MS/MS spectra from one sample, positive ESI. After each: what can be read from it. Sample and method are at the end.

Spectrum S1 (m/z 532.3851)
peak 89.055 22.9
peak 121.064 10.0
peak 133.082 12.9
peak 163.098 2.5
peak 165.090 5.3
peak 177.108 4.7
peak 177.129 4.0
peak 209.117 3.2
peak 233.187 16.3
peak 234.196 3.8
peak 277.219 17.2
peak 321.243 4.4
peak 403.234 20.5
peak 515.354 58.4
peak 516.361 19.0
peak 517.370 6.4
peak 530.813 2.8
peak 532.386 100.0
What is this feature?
Likely CC(C)(C)CC(C)(C)c1ccc(OCCOCCOCCOCCOCCOCCOCCO)cc1 (C28H50O8, [M+NH4]+). Likely class: Benzene and substituted derivatives. Observed at 485 s.
Peak assignments: 121.064 = C8H9O+ | 165.090 = C10H13O2+ | 209.117 = C12H17O3+ | 233.187 = C16H25O+ | 403.234 = C20H35O8+ | 515.354 = C28H51O8+ | 532.386 = precursor
Ranked candidates for C28H50O8 [M+NH4]+: 0.74 CC(C)(C)CC(C)(C)c1ccc(OCCOCCOCCOCCOCCOCCOCCO)cc1 | 0.04 CCCCCC(C)(C)c1ccc(OCCOCCOCCOCCOCCOCCOCCO)cc1 | 0.22 none of these

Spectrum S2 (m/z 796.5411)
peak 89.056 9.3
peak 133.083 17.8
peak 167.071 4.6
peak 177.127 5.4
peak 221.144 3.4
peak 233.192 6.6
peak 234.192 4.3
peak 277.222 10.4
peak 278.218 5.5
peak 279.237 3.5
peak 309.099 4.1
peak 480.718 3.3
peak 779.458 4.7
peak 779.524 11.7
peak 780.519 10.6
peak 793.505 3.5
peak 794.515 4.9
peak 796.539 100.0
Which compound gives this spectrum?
Tentative composition C40H78NO14+. This scan alone may not settle the call. Observed at 489 s.

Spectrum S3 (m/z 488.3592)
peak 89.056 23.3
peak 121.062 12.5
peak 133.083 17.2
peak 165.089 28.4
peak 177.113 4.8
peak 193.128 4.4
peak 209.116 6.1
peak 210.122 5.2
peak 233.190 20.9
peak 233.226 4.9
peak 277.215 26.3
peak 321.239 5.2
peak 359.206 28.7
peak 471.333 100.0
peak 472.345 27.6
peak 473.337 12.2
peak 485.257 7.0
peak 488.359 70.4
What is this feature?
Tentative composition C27H46N5O3+. Observed at 485 s.
Peak assignments: 121.062 = C3H9N2O3+ | 165.089 = C10H13O2+ | 193.128 = C6H17N4O3+ | 209.116 = C12H17O3+ | 210.122 = C10H16N3O2+ | 233.190 = C16H25O+ | 233.226 = C17H29+ | 277.215 = C18H29O2+ | 321.239 = C20H33O3+ | 359.206 = C19H27N4O3+ | 471.333 = C27H43N4O3+ | 488.359 = precursor

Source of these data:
Organism or sample type: Citrus sinensis
Instrument: maXis 4G
Study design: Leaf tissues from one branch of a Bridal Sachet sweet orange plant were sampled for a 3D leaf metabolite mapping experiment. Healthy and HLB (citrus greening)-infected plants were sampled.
This injection: material: leaf; extract: ethanol (100%)
Title: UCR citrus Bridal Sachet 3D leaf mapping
